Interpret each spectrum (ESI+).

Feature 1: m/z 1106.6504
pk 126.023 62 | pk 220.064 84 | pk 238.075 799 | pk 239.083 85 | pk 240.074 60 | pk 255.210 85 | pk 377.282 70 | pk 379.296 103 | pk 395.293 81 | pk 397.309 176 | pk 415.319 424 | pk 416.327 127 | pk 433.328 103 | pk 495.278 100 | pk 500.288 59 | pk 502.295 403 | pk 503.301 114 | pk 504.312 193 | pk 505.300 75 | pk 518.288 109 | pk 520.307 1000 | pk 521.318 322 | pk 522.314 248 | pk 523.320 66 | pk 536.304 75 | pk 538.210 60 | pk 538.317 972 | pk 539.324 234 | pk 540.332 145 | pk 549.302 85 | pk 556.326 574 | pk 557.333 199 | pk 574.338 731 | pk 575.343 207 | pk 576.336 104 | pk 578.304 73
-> Best ion formula, uncertain: C56H100NO16S2+. Another ion of the same compound would help confirm this. Much of the strong signal is not assigned to this ion. RT 4.4 min.

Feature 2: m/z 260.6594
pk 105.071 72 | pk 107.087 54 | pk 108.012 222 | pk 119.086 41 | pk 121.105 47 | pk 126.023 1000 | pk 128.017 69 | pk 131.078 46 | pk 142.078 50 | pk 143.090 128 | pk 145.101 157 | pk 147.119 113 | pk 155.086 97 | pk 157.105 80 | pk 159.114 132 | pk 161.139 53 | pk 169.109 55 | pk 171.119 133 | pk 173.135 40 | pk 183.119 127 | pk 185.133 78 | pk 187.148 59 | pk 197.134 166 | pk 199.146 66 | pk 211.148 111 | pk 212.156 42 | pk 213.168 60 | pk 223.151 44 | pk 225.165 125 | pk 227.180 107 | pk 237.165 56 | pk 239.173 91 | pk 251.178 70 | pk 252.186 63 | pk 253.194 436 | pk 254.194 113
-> No confident match or formula. RT 4.2 min.

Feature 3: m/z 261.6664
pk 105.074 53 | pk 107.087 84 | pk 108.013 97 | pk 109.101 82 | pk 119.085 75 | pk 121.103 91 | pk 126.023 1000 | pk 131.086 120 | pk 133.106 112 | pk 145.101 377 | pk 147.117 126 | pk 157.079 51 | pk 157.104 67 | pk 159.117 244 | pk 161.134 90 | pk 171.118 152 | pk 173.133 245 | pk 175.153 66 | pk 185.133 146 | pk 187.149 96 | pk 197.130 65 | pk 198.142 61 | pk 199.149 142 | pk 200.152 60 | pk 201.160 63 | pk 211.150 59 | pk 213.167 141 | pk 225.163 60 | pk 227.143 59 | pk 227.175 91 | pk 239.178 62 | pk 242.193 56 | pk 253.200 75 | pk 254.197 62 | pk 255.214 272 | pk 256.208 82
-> Unassigned. RT 4.6 min.

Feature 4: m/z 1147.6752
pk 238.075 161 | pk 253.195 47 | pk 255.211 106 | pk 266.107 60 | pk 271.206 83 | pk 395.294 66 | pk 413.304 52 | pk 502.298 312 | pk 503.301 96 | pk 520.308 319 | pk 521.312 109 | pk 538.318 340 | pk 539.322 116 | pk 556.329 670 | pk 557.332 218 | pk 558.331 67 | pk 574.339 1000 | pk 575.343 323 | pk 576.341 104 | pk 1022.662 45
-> Composition C58H103N2O16S2+; not identified further. Much of the strong signal is not assigned to this ion. RT 4.2 min.

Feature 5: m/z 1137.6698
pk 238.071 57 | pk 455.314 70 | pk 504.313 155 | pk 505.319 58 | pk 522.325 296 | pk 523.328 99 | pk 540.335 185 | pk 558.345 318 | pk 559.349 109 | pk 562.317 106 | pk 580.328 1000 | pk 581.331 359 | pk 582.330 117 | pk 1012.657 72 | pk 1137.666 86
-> Best ion formula, uncertain: C58H102N2NaO14S2+. Much of the strong signal is not assigned to this ion. RT 4.7 min.

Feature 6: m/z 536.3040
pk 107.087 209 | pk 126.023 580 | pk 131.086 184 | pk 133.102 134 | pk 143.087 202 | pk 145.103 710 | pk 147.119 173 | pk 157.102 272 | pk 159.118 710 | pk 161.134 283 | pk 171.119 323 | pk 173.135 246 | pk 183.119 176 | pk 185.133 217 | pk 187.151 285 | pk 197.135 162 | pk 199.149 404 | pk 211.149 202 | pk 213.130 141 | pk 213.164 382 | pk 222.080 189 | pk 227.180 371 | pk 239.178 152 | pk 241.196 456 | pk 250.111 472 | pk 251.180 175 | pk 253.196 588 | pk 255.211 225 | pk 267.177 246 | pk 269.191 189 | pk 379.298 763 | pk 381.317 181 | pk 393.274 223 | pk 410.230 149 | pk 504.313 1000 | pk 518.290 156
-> Low-mass fragments fit 131.086 C10H11+, 107.087 C8H11+. Formula candidates: C29H46NO6S+, score 0.48. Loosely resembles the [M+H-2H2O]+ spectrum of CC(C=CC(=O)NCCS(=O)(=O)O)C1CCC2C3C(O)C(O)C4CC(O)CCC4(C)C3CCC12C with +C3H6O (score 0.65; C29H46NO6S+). RT 4.7 min.

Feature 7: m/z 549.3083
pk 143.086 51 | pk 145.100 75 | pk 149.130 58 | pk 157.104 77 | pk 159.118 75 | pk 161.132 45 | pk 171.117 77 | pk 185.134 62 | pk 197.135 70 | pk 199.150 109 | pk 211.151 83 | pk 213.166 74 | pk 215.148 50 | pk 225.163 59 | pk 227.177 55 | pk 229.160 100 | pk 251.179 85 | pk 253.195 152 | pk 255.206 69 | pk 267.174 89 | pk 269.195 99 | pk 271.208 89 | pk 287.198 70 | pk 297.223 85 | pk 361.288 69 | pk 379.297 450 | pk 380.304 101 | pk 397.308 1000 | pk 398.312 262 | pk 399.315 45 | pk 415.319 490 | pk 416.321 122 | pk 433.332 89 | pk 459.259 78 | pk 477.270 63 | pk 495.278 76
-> Likely formula C27H48O9S ([M+H]+, ion C27H49O9S+). Much of the strong signal is not assigned to this ion. RT 4.2 min.

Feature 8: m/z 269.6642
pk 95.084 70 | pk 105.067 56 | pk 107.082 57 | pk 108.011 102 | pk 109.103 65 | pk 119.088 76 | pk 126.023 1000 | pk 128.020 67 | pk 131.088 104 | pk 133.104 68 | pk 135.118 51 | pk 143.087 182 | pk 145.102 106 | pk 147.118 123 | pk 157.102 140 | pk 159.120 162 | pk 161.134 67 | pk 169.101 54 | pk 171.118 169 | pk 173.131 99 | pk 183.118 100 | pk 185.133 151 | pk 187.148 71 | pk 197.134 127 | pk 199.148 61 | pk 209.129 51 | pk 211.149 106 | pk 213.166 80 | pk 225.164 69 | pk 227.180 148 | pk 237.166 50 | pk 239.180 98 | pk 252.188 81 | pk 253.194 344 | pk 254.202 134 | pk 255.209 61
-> No annotation. RT 4.2 min.

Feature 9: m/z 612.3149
pk 148.004 172 | pk 242.040 65 | pk 253.195 103 | pk 260.059 78 "C10H14NO5S+" | pk 415.260 44 | pk 433.277 130 | pk 451.285 134 | pk 452.267 55 | pk 469.294 470 | pk 470.295 295 | pk 471.294 58 | pk 485.268 44 | pk 487.302 1000 | pk 488.253 64 | pk 488.303 266 | pk 489.295 55 | pk 522.263 52 | pk 538.261 48 | pk 540.282 77 | pk 558.262 58 | pk 558.300 97 | pk 573.244 52 | pk 574.254 54 | pk 576.297 134 | pk 577.305 68 | pk 591.251 107 | pk 592.260 49 | pk 593.242 51 | pk 594.302 182 "C29H49NNaO8S+ loss of H2O" | pk 595.284 49 | pk 595.313 69 | pk 610.274 331
-> Likely formula C29H51NO9S ([M+Na]+, ion C29H51NNaO9S+). Class: Steroids and steroid derivatives. Confidence 0.74. RT 4.1 min.

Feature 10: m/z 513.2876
pk 126.023 375 | pk 133.104 76 "C7H17S+" | pk 145.102 114 "C11H13+" | pk 147.119 89 "C8H19S+" | pk 157.102 95 "C12H13+" | pk 159.118 169 | pk 161.132 97 "C12H17+" | pk 171.119 106 "C10H19S+" | pk 173.133 88 "C13H17+" | pk 183.115 80 "C14H15+" | pk 185.133 157 "C14H17+" | pk 197.134 98 | pk 199.150 262 "C12H23S+" | pk 208.065 418 | pk 209.134 347 | pk 211.149 168 | pk 213.165 278 | pk 225.164 141 "C17H21+" | pk 227.145 413 | pk 227.180 170 "C17H23+" | pk 229.159 119 "C16H21O+" | pk 241.196 122 | pk 248.095 74 | pk 251.181 75 | pk 253.196 83 | pk 255.177 75 "C15H27OS+" | pk 295.243 94 | pk 319.243 402 | pk 337.251 814 "C24H33O+ loss of C3H12O6S" | pk 379.297 85 | pk 397.308 268 | pk 398.314 75 | pk 415.320 261 "C27H43O3+ loss of H2O4S" | pk 416.318 80 | pk 433.333 125 "C27H45O4+ loss of SO3" | pk 462.267 1000
-> Best ion formula, uncertain: C27H45O7S+. A better scan would help confirm this. Confidence 0.81. RT 4.1 min.

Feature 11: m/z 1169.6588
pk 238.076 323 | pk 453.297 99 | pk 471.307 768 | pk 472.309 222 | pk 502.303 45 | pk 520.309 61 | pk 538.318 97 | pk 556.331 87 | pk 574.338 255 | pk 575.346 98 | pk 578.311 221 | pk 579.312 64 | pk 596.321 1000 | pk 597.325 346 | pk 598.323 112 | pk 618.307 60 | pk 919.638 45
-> Composition C58H102N2NaO16S2+; not identified further. Another ion of the same compound would help confirm this. Much of the strong signal is not assigned to this ion. RT 4.3 min.

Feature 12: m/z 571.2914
pk 126.023 64 | pk 201.158 53 | pk 208.067 70 | pk 236.063 59 | pk 238.078 64 | pk 248.097 43 | pk 250.117 46 | pk 251.185 88 | pk 252.181 49 | pk 253.191 51 | pk 267.179 48 | pk 269.193 49 "C16H29OS+" | pk 271.206 73 | pk 393.280 61 | pk 395.294 42 | pk 455.307 61 | pk 473.325 369 "C27H46NaO5+ loss of H2O4S" | pk 474.335 116 | pk 491.334 1000 "C27H48NaO6+ loss of SO3" | pk 492.255 45 | pk 492.336 340 | pk 502.306 73 | pk 509.339 55 | pk 518.294 48
-> Likely formula C27H48O9S ([M+Na]+, ion C27H48NaO9S+). Class: Steroids and steroid derivatives. A better scan would help confirm this. Confidence 0.91. RT 4.0 min.

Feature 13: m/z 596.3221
pk 145.105 43 "C8H17S+" | pk 148.005 428 "C4H6NO3S+" | pk 242.046 81 | pk 260.050 63 | pk 270.068 85 | pk 399.248 47 "C23H36NaO4+ loss of C6H15NO4S" | pk 435.290 58 | pk 453.296 80 | pk 469.289 228 | pk 470.299 104 | pk 471.308 1000 | pk 472.311 318 | pk 473.308 71 | pk 489.316 49 | pk 524.265 88 | pk 542.297 75 | pk 560.308 64 | pk 593.266 63
-> Tentatively CC(CCC(O)C(C)C(=O)NCCS(=O)(=O)O)C1CCC2C3C(O)CC4CC(O)CCC4(C)C3CC(O)C12C or a related isomer (C29H51NO8S, [M+Na]+). Class: Steroids and steroid derivatives. Confidence 0.66. RT 3.9 min.

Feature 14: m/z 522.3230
pk 109.103 407 | pk 121.103 288 | pk 126.024 1000 | pk 143.083 301 | pk 145.102 932 "C11H13+" | pk 147.120 427 "C8H19S+" | pk 149.135 294 | pk 157.103 698 | pk 159.118 640 "C12H15+" | pk 161.134 492 "C12H17+" | pk 169.101 283 "C13H13+" | pk 171.117 464 "C13H15+" | pk 173.131 296 "C13H17+" | pk 185.130 326 | pk 187.148 429 "C14H19+" | pk 197.136 415 "C12H21S+" | pk 199.147 459 "C15H19+" | pk 211.150 367 "C13H23S+" | pk 213.165 609 "C16H21+" | pk 215.181 322 "C13H27S+" | pk 223.148 462 "C17H19+" | pk 225.165 579 | pk 227.179 355 "C17H23+" | pk 241.194 360 "C18H25+" | pk 248.098 403 | pk 250.110 757 "C10H20NO4S+" | pk 251.178 515 "C19H23+" | pk 253.193 517 "C19H25+" | pk 255.212 925 | pk 257.226 335 "C19H29+" | pk 377.279 530 | pk 379.297 797 "C27H39O+ loss of C2H9NO4S" | pk 397.307 483 "C27H41O2+ loss of C2H7NO3S" | pk 502.302 321 | pk 504.316 731 "C29H46NO4S+ loss of H2O" | pk 505.319 349
-> Composition C29H48NO5S+; not identified further. Class: Steroids and steroid derivatives. Confidence 0.99. RT 4.5 min.

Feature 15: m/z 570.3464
pk 109.102 205 "C8H13+" | pk 126.024 92 | pk 145.102 111 "C11H13+" | pk 148.004 517 | pk 159.117 142 "C12H15+" | pk 161.134 74 | pk 171.119 81 "C10H19S+" | pk 173.133 66 "C13H17+" | pk 199.150 97 | pk 211.150 82 | pk 213.165 126 "C16H21+" | pk 225.163 134 "C17H21+" | pk 227.180 98 | pk 251.182 87 "C16H27S+" | pk 253.197 521 "C16H29S+" | pk 254.196 98 | pk 255.212 187 | pk 262.110 1000 "C11H20NO4S+" | pk 263.114 195 | pk 264.119 107 | pk 271.206 257 | pk 281.226 75 "C21H29+" | pk 335.275 73 "C22H39S+" | pk 379.292 110 | pk 380.303 64 "C19H42NO6+ loss of C11H10OS" | pk 391.299 142 | pk 504.311 293 "C29H46NO4S+ loss of CH6O3" | pk 505.315 99 | pk 516.314 214 "C30H46NO4S+ loss of 3 H2O" | pk 517.314 97 "C27H49O7S+ loss of C3H3N" | pk 522.319 90 "C29H48NO5S+ loss of CH4O2" | pk 526.297 392 | pk 527.303 99 | pk 534.321 73 "C30H48NO5S+ loss of 2 H2O" | pk 544.310 151 | pk 562.320 145
-> Best ion formula, uncertain: C30H52NO7S+. Class: Steroids and steroid derivatives. A better scan would help confirm this. Confidence 0.89. RT 4.7 min.

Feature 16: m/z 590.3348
pk 126.023 343 | pk 208.064 83 "C7H14NO4S+" | pk 220.065 174 "C8H14NO4S+" | pk 238.074 237 "C8H16NO5S+" | pk 248.096 909 "C10H18NO4S+" | pk 249.099 85 | pk 250.108 158 | pk 251.179 305 "C19H23+" | pk 253.194 182 "C19H25+" | pk 265.167 77 | pk 265.195 101 | pk 267.174 117 "C19H23O+" | pk 269.188 120 "C19H25O+" | pk 271.207 116 | pk 277.193 79 "C21H25+" | pk 279.211 80 | pk 281.223 84 | pk 319.239 117 "C24H31+" | pk 347.272 125 "C26H35+" | pk 357.258 94 | pk 365.282 162 "C26H37O+" | pk 375.266 631 "C27H35O+" | pk 376.270 192 | pk 393.277 637 "C27H37O2+ loss of C2H15NO7S" | pk 394.282 181 | pk 411.288 214 | pk 469.289 197 | pk 500.282 1000 | pk 501.283 339 | pk 502.284 116 | pk 518.293 819 "C29H44NO5S+ loss of H8O4" | pk 519.296 278 | pk 520.295 100 | pk 536.304 229 "C29H46NO6S+ loss of 3 H2O" | pk 554.312 110 "C29H48NO7S+ loss of 2 H2O" | pk 572.326 133 "C29H50NO8S+ loss of H2O"
-> Best ion formula, uncertain: C29H52NO9S+. Confidence 0.56. RT 4.1 min.

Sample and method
Source given for the study: animalia
Instrument: maXis
Preparation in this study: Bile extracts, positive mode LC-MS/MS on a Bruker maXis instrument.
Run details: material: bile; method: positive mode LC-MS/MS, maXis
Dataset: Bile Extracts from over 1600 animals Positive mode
